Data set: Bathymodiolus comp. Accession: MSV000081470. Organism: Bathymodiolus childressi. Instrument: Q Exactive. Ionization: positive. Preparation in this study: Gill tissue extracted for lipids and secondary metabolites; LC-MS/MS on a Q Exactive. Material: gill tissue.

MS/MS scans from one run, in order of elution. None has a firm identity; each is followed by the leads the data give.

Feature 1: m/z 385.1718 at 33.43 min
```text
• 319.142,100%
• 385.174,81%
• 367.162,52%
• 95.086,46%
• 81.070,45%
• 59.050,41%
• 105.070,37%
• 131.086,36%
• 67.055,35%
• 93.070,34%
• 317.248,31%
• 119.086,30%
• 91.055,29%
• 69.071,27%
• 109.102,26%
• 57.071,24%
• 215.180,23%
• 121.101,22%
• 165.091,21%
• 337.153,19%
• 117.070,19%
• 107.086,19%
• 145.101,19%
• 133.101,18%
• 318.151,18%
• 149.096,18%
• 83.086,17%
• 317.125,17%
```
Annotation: Losses from the precursor: H2O to 367.162. Formula candidates: C16H25N4O7+ (81% of fragment height). The first would be C16H24N4O7 as [M+H]+. Under C16H25N4O7+: main product ions: 367.162 C16H23N4O6+, 337.153 C15H21N4O5+, 319.142 C15H19N4O4+, 317.125 C15H17N4O4+, 165.091 C10H13O2+, 149.096 C10H13O+, 145.101 C11H13+, 133.101 C10H13+, 131.086 C10H11+, 121.101 C9H13+, 119.086 C9H11+, 117.070 C9H9+, 109.102 C8H13+, 107.086 C8H11+, 105.070 C8H9+, 95.086 C7H11+, 93.070 C7H9+, 91.055 C7H7+, 83.086 C6H11+, 81.070 C6H9+, 69.071 C5H9+, 67.055 C5H7+, 59.050 C3H7O+, 57.071 C4H9+.

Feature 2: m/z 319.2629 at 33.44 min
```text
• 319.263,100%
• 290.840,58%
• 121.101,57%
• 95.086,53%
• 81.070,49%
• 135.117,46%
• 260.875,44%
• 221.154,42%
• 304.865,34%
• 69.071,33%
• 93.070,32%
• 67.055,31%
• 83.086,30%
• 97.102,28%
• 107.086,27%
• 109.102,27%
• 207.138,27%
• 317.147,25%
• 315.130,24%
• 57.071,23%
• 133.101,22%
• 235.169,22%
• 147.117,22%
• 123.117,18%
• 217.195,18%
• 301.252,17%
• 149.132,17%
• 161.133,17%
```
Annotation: Composition C21H35O2+; not identified further. (p = 1.00).
Peaks: 57.071 C4H9+; 67.055 C5H7+; 69.071 C5H9+; 81.070 C6H9+; 83.086 C6H11+; 93.070 C7H9+; 95.086 C7H11+; 97.102 C7H13+; 107.086 C8H11+; 109.102 C8H13+; 121.101 C9H13+ (C12H22O2 lost); 123.117 C9H15+ (C12H20O2 lost); 133.101 C10H13+ (C11H22O2 lost); 135.117 C10H15+ (C11H20O2 lost); 147.117 C11H15+ (C10H20O2 lost); 149.132 C11H17+ (C10H18O2 lost); 161.133 C12H17+ (C9H18O2 lost); 207.138 C13H19O2+ (C8H16 lost); 217.195 C16H25+ (C5H10O2 lost); 221.154 C14H21O2+ (C7H14 lost); 235.169 C15H23O2+ (C6H12 lost); 319.263 precursor

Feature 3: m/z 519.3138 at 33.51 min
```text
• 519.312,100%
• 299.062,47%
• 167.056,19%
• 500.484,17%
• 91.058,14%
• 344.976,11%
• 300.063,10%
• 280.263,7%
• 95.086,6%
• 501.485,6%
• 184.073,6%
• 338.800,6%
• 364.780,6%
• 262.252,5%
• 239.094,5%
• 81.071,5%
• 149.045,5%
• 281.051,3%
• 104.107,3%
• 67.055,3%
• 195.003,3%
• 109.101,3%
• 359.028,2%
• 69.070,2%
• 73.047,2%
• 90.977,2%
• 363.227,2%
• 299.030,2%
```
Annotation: Reads as siloxane background ion. A better scan would help confirm this. (p = 0.93)

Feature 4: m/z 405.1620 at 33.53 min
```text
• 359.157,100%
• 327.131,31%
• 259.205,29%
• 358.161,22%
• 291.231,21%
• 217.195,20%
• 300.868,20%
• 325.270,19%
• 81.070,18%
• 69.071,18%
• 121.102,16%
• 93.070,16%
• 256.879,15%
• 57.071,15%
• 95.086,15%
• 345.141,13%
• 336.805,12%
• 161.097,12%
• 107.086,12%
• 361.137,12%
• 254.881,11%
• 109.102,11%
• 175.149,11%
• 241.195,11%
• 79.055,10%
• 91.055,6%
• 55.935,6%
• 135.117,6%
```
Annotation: Losses from the precursor: CH2O2 to 359.157, C2H4O2 to 345.141. Low-mass fragments fit 135.117 C10H15+, 121.102 C9H13+, 109.102 C8H13+, 107.086 C8H11+, 95.086 C7H11+, 93.070 C7H9+, 91.055 C7H7+, 81.070 C6H9+, 79.055 C6H7+, 69.071 C5H9+.

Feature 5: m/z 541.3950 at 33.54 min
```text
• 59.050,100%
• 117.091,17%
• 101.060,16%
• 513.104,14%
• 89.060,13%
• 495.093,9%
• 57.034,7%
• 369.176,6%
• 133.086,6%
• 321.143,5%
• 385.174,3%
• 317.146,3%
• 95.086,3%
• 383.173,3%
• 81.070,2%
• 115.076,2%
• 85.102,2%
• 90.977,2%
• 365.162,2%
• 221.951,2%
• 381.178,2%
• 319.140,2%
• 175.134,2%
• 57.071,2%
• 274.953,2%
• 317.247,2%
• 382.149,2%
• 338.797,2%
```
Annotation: [M+H]+ of C27H56O10; best candidate, uncertain: PPG (9), CC(O)COC(C)COC(C)COC(C)COC(C)COC(C)COC(C)COC(C)COC(C)CO. Likely class: Organooxygen compounds. (p = 0.60).
Peaks: 57.034 C3H5O+; 59.050 C3H7O+; 89.060 C4H9O2+; 101.060 C5H9O2+; 117.091 C6H13O2+; 133.086 C6H13O3+
Chance of each structure for C27H56O10 [M+H]+: PPG (9), CC(O)COC(C)COC(C)COC(C)COC(C)COC(C)COC(C)COC(C)COC(C)CO, p=60%; not listed, p=40%

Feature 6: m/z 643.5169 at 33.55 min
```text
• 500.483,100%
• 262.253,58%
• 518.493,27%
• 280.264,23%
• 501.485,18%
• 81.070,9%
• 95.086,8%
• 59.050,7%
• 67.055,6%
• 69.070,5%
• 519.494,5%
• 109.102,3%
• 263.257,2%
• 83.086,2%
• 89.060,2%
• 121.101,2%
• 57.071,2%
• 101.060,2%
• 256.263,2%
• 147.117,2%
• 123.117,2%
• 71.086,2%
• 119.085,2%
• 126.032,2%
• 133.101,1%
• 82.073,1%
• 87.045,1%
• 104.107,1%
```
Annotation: [M+H]+ of C36H71N2O5P; a weak lead is CCCCCCCCCC=CCCC=CC(O)C(COP(=O)(O)CCN)NC(=O)CCCCCCCCCCCCCCC or something close to it. Likely class: Sphingolipids. (p = 0.52).
Peaks: 59.050 C3H7O+; 67.055 C5H7+; 69.070 C5H9+; 81.070 C6H9+; 95.086 C7H11+; 280.264 C18H34NO+; 500.483 C34H62NO+ (C2H10NO4P lost)
Chance of each structure for C36H71N2O5P [M+H]+: CCCCCCCCCC=CCCC=CC(O)C(COP(=O)(O)CCN)NC(=O)CCCCCCCCCCCCCCC, p=38%; not listed, p=62%

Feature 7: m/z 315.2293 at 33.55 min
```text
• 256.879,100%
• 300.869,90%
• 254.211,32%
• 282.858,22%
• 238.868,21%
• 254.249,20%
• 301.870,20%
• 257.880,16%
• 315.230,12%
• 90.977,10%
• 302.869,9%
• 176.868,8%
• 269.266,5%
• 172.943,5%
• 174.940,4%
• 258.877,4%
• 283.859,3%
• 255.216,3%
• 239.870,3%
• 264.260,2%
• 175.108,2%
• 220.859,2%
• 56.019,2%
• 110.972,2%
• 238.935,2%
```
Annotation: Composition C19H32NaO2+; not identified further. Another ion of the same compound would help confirm this. Some main peaks are unassigned, so the spectrum may be mixed.

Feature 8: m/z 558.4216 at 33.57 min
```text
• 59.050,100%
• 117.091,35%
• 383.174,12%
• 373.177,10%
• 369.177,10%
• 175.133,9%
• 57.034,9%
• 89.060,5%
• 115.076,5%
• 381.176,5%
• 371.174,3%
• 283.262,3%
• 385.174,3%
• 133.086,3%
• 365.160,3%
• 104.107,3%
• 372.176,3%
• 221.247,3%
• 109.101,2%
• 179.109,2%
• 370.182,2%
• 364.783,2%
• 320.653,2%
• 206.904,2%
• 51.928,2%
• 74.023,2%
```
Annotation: [M+NH4]+ of C27H56O10; best candidate, uncertain: PPG (9), CC(O)COC(C)COC(C)COC(C)COC(C)COC(C)COC(C)COC(C)COC(C)CO. Likely class: Organooxygen compounds. (p = 0.56).
Peaks: 57.034 C3H5O+; 59.050 C3H7O+; 89.060 C4H9O2+; 115.076 C6H11O2+; 117.091 C6H13O2+; 175.133 C9H19O3+
Chance of each structure for C27H56O10 [M+NH4]+: PPG (9), CC(O)COC(C)COC(C)COC(C)COC(C)COC(C)COC(C)COC(C)COC(C)CO, p=56%; not listed, p=44%
